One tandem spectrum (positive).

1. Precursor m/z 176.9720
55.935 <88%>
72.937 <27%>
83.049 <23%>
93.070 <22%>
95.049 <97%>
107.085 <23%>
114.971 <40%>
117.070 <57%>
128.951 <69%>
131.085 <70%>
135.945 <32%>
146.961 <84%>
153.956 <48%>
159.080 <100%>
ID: Likely iron adduct ion: FeC3H7NO4+. (p = 0.89). Retention time: 3.6 min.

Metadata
Organism or sample type: Mus musculus
Instrument: Q Exactive
Study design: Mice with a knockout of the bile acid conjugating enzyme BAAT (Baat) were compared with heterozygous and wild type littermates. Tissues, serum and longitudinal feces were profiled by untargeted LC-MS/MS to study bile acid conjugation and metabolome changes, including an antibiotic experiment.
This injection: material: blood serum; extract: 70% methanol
Title: BAAT knockout mouse metabolome
